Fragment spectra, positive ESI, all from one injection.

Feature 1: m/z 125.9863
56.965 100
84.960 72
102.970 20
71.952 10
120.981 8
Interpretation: Reads as inorganic or metal-containing ion. Elutes at 543 s.

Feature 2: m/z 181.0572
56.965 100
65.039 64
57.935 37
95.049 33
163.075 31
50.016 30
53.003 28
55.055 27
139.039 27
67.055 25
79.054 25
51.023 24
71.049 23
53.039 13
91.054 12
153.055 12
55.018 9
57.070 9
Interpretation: By mass alone: 71.049 C4H7O+, 57.070 C4H9+, 55.055 C4H7+, 55.018 C3H3O+, 53.039 C4H5+, 51.023 C4H3+. Elutes at 542 s.

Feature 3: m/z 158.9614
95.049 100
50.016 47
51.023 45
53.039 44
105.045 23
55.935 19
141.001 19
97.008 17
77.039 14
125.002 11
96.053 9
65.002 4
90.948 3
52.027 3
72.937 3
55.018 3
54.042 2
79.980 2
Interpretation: Unknown. Elutes at 536 s.

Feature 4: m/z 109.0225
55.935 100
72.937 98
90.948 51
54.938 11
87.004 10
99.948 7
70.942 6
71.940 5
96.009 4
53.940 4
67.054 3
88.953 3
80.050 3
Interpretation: Reads as inorganic or metal-containing ion. Elutes at 536 s.

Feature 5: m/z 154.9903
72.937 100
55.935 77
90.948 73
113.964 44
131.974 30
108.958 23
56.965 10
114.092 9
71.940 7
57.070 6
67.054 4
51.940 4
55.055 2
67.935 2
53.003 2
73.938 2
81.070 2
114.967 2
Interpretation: Reads as inorganic or metal-containing ion. Elutes at 539 s.

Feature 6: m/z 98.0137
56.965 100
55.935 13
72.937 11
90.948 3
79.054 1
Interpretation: Reads as inorganic or metal-containing ion. Elutes at 532 s.

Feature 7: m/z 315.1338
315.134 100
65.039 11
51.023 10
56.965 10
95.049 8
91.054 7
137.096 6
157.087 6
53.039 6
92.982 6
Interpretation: Best ion formula, uncertain: C17H19N2O4+. Elutes at 538 s.
Ranked candidates for C17H18N2O4 [M+H]+: CCOC(=O)NC1(NCc2ccccc2)Oc2ccccc2O1, p=0.11; none of these, p=0.89
Fragment ions: 315.134 C17H19N2O4+ (precursor); 137.096 C9H13O+; 95.049 C6H7O+; 91.054 C7H7+; 65.039 C5H5+; 53.039 C4H5+; 51.023 C4H3+

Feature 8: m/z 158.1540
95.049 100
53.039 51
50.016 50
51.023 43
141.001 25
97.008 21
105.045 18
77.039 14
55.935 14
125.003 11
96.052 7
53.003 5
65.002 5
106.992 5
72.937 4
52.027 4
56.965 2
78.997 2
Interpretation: Best ion formula, uncertain: C9H20NO+. The call may need more than this one scan. Some main peaks are unassigned, so the spectrum may be mixed. Elutes at 537 s.

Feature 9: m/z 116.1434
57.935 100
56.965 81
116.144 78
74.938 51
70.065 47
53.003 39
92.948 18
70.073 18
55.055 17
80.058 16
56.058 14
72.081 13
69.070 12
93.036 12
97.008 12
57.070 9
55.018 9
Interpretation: By mass alone: 72.081 C4H10N+, 57.070 C4H9+. Elutes at 539 s.

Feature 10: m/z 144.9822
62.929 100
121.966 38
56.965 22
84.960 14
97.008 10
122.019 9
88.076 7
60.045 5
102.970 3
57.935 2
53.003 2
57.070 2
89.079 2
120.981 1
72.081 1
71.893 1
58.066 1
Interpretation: Reads as inorganic or metal-containing ion. This scan alone may not settle the call. Elutes at 540 s.

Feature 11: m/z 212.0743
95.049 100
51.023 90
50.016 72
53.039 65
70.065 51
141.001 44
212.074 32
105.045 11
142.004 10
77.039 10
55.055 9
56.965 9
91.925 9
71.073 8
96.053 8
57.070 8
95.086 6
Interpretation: Best ion formula, uncertain: C10H14NO2S+. Elutes at 533 s.
Ranked candidates for C10H13NO2S [M+H]+: 1-(benzenesulfonyl)pyrrolidine, O=S(=O)(c1ccccc1)N1CCCC1, p=0.44; none of these, p=0.56
Fragment ions: 212.074 C10H14NO2S+ (precursor); 141.001 C6H5O2S+; 95.086 C7H11+; 95.049 C6H7O+; 77.039 C6H5+; 70.065 C4H8N+; 57.070 C4H9+; 55.055 C4H7+; 53.039 C4H5+; 51.023 C4H3+; 50.016 C4H2+•

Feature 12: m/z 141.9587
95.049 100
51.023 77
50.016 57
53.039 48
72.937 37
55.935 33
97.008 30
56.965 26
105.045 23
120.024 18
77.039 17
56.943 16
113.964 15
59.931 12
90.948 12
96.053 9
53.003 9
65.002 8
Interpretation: Likely iron adduct ion: FeC3H4NO2+. Elutes at 533 s.

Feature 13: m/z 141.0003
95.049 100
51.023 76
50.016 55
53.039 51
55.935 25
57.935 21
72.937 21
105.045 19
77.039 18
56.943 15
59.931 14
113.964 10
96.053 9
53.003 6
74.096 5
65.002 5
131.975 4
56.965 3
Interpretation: The ion is C6H5O2S+. Some main peaks are unassigned, so the spectrum may be mixed. Elutes at 543 s.

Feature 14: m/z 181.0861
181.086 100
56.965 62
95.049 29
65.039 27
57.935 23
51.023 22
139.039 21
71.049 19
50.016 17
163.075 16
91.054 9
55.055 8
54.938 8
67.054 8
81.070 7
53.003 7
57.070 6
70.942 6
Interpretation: The ion is C10H13O3+. Possibly formed in the source. Elutes at 541 s.
Fragment ions: 181.086 C10H13O3+ (precursor); 163.075 C10H11O2+; 139.039 C7H7O3+; 95.049 C6H7O+; 91.054 C7H7+; 81.070 C6H9+; 71.049 C4H7O+; 67.054 C5H7+; 65.039 C5H5+; 57.070 C4H9+; 55.055 C4H7+; 53.003 C3HO+; 51.023 C4H3+; 50.016 C4H2+•

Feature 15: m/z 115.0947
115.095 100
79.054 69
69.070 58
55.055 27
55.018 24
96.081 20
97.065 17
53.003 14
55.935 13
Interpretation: Tentatively Caprolactam, OC1=NCCCCC1 (C6H11NO, [M+H]+). The selected precursor is its M+1 isotope peak. Elutes at 540 s.

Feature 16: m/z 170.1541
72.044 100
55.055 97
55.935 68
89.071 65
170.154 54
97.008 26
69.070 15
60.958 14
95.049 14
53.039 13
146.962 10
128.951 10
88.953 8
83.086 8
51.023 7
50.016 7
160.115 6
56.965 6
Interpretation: C10H20NO+; most likely C10H19NO as [M+H]+. No structure assigned. Elutes at 537 s.
Fragment ions: 170.154 C10H20NO+ (precursor); 83.086 C6H11+; 72.044 C3H6NO+; 69.070 C5H9+; 55.055 C4H7+; 53.039 C4H5+; 51.023 C4H3+

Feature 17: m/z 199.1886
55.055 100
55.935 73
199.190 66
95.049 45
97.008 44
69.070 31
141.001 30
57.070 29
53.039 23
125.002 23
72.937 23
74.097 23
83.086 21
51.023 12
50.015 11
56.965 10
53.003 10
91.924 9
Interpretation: C12H24NO+; most likely C12H23NO as [M+H]+. No structure assigned. The selected precursor is its M+1 isotope peak. Elutes at 535 s.

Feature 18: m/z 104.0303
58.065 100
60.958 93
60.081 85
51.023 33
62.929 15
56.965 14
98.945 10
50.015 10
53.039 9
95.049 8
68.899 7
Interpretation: No confident match or formula. Elutes at 540 s.

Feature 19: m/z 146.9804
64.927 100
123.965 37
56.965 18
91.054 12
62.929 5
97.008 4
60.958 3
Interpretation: Reads as inorganic or metal-containing ion. Elutes at 544 s.

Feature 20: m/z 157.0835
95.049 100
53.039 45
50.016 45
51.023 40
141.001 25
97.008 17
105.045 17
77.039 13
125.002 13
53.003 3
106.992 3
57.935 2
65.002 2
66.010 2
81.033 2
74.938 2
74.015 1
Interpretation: Best ion formula, uncertain: C6H14NaO3+. The call may need more than this one scan. Elutes at 536 s.

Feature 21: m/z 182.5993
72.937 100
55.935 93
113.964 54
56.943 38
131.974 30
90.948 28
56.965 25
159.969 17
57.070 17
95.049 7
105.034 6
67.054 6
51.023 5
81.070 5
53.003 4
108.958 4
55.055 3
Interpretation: Reads as inorganic or metal-containing ion. Elutes at 535 s.

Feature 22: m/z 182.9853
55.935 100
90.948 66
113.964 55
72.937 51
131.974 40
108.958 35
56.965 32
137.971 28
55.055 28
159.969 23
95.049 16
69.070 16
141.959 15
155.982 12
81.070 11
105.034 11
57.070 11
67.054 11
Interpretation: Reads as inorganic or metal-containing ion. Elutes at 532 s.

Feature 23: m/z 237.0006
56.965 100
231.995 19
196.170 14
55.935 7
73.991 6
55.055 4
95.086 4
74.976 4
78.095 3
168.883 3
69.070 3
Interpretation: Likely calcium adduct ion: CaC8H9N2O2S+. Elutes at 543 s.

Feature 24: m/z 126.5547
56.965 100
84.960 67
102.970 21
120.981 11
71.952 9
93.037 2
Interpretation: Reads as inorganic or metal-containing ion. Elutes at 538 s.

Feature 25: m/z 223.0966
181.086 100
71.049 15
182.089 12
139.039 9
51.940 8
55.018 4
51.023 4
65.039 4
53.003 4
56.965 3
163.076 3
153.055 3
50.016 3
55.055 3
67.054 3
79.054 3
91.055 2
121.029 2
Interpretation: The ion is C12H15O4+. Elutes at 541 s.
Ranked candidates for C12H16O5 [M+H-H2O]+: CMPF, CCCc1oc(CCC(=O)O)c(C(=O)O)c1C, p=0.30; none of these, p=0.70
Fragment ions: 181.086 C10H13O3+; 139.039 C7H7O3+; 71.049 C4H7O+

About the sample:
Sample origin: Homo sapiens
Mass spectrometer: Q Exactive
Clinical group: first episode psychosis
Material: plasma
Project: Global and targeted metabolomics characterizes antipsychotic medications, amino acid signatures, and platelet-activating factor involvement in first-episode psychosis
